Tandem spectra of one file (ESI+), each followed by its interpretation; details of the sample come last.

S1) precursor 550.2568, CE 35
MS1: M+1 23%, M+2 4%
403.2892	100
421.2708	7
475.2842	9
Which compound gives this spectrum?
Formula: undetermined. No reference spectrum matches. Elutes at 4253 s.

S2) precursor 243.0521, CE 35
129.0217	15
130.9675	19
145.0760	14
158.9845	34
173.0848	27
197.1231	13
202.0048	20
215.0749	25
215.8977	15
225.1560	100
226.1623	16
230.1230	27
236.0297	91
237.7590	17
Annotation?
By mass alone: 145.0760 C9H9N2+. Formula: undetermined. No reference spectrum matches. The spectrum may be mixed. Elutes at 4287 s.

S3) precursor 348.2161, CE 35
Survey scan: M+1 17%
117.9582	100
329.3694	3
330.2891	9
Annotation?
Tentative composition C20H30NO4+. A better scan would help confirm this. Some main peaks are unassigned, so the spectrum may be mixed. Elutes at 4316 s.

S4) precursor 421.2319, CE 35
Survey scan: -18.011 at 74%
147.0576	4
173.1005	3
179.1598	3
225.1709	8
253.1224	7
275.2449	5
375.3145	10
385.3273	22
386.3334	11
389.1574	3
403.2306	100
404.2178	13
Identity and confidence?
Tentative composition C22H33N2O6+. Some main peaks are unassigned, so the spectrum may be mixed. Elutes at 4319 s.

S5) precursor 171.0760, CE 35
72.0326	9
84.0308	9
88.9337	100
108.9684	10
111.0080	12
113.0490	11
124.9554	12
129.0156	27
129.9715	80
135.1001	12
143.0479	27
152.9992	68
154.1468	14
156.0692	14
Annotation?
Mass differences fit HCl to 135.1001. By mass alone: 111.0080 C5H3O3+. Formula: undetermined. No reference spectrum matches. Elutes at 4331 s.

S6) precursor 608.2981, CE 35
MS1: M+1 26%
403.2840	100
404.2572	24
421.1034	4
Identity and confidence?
Ranked ion formulas (unconfirmed): C31H47NO9P+ (score 0.63, explains 91%). Top candidate: [M+H]+ of C31H46NO9P. Under C31H47NO9P+: assigned ions: 421.1034 C20H22O8P+, 403.2840 C25H39O4+. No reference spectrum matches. Elutes at 4374 s.

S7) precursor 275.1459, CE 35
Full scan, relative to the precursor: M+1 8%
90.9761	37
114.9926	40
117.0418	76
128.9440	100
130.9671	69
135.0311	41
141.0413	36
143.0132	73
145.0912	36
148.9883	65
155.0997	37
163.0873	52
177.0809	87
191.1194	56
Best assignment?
Formula: undetermined. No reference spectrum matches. Elutes at 4452 s.

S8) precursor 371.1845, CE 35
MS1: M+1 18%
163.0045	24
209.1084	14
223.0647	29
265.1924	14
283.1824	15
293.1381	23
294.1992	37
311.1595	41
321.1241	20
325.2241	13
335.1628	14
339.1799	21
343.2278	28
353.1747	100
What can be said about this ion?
Tentative composition C22H27O5+. Some main peaks are unassigned, so the spectrum may be mixed. Elutes at 4517 s.

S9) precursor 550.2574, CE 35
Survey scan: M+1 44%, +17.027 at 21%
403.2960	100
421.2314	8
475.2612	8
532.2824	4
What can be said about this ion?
Ranked ion formulas (unconfirmed): C27H40N3O7S+ (score 0.12, explains 81%). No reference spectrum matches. Elutes at 4519 s.

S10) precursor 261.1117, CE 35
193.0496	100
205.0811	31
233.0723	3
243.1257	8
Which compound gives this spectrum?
Tentative composition C15H17O4+. Elutes at 4656 s.
Peak formulas, by exact mass: m/z 193.0496 C10H9O4+ (loss of C5H8)

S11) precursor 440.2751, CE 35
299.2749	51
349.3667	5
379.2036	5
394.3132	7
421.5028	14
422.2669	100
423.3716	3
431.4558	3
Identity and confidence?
Ranked ion formulas (unconfirmed): C20H43NO7P+ (score 0.18, explains 35%). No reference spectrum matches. Elutes at 4660 s.

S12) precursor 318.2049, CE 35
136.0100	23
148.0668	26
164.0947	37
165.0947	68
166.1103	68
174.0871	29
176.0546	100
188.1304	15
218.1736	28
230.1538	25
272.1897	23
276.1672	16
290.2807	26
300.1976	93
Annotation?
Tentative composition C19H28NO3+. A better scan would help confirm this. Some main peaks are unassigned, so the spectrum may be mixed. Elutes at 4827 s.

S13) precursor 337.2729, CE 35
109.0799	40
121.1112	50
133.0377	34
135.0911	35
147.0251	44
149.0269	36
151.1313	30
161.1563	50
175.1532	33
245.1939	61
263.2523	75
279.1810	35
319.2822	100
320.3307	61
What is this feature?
By mass alone: 135.0911 C8H11N2+. Formula: undetermined. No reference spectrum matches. Elutes at 4944 s.

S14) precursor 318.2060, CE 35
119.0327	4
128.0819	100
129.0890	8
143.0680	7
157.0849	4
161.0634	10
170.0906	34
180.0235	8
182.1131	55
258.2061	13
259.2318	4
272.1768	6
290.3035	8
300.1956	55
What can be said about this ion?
Tentative composition C19H28NO3+. Elutes at 4955 s.

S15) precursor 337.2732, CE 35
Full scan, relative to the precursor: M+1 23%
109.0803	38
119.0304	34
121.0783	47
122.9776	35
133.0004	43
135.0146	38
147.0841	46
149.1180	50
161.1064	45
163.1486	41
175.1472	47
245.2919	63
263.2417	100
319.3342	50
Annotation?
Tentative composition C21H37O3+. Some main peaks are unassigned, so the spectrum may be mixed. Elutes at 4978 s.

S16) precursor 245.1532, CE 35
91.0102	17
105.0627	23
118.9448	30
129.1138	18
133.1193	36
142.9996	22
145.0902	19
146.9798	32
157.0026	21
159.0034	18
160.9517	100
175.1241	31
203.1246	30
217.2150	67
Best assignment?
Formula: undetermined. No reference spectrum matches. Elutes at 4994 s.

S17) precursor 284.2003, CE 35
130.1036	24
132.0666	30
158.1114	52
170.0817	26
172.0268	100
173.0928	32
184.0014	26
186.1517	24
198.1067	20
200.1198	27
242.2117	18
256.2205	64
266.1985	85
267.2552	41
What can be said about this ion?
Formula: undetermined. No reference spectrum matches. Elutes at 5008 s.

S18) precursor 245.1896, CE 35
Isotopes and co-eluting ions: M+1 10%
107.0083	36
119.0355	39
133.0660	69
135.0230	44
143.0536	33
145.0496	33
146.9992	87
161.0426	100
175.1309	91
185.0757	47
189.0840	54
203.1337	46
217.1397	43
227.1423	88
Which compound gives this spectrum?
Formula: undetermined. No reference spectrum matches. Elutes at 5105 s.

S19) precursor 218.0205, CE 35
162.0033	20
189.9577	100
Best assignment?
Reads as inorganic or metal-containing ion. The spectrum may be mixed. Elutes at 5159 s.

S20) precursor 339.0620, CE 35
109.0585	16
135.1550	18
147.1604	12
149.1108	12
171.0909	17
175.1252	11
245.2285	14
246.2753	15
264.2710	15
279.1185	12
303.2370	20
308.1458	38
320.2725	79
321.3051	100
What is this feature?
By mass alone: 171.0909 C11H11N2+. Formula: undetermined. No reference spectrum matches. Elutes at 5163 s.

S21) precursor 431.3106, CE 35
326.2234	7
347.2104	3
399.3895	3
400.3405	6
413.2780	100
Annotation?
Ranked ion formulas (unconfirmed): C22H43N2O6+ (score 0.27, explains 44%). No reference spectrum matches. Elutes at 5204 s.

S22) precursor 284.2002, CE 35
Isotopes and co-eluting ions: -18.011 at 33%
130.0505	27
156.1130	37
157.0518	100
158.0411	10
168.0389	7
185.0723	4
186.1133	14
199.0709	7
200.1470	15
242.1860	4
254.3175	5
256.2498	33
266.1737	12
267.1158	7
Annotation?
Formula: undetermined. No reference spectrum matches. Elutes at 5204 s.

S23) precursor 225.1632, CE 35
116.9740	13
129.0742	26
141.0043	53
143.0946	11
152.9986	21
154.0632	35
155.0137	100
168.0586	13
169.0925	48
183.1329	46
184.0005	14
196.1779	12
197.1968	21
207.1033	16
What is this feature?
Formula: undetermined. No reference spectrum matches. Elutes at 5315 s.

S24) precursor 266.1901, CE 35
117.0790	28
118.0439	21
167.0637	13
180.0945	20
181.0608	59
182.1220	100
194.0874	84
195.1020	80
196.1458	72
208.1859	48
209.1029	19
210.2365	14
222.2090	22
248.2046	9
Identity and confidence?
Tentative composition C19H24N+. Another ion of the same compound would help confirm this. Some main peaks are unassigned, so the spectrum may be mixed. Elutes at 5321 s.

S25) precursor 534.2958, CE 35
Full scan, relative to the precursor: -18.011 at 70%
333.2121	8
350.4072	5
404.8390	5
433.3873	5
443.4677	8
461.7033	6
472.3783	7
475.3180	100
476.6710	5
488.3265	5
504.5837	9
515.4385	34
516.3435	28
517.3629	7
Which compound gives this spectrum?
Tentative composition C24H50KNO7P+. Another ion of the same compound would help confirm this. Some main peaks are unassigned, so the spectrum may be mixed. Elutes at 5363 s.

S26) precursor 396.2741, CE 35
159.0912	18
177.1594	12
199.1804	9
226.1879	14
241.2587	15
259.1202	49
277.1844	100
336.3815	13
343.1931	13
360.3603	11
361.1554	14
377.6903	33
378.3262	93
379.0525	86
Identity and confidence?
Tentative composition C22H38NO5+. Some main peaks are unassigned, so the spectrum may be mixed. Elutes at 5380 s.

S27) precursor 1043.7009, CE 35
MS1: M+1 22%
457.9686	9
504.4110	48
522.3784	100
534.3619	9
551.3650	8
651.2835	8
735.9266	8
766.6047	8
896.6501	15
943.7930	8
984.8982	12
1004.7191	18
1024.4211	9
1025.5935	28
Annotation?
Tentative composition C52H105N2O14P2+. Another ion of the same compound would help confirm this. Some main peaks are unassigned, so the spectrum may be mixed. Elutes at 5418 s.

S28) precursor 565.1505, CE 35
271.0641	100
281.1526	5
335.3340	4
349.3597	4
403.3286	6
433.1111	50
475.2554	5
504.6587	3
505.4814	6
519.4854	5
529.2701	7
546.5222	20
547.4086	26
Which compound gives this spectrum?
Ranked ion formulas (unconfirmed): C30H29O9S+ (score 0.09, explains 34%). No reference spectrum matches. Elutes at 5497 s.

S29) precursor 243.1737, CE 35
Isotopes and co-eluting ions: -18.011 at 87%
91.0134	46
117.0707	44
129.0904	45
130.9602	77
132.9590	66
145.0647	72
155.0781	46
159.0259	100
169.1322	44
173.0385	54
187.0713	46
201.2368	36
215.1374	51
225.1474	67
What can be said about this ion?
Formula: undetermined. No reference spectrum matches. Elutes at 5524 s.

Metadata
Listed for the study as a whole: Petroselinum crispum, blank sample
MS platform: LTQ-FT (Thermo Fisher Scientific)
Sample metadata: tissue: root; treatment: cultivation shelf grown; organism: Petroselinum crispum; cultivar: Paramount
Dataset: LC-MS analysis of parsley
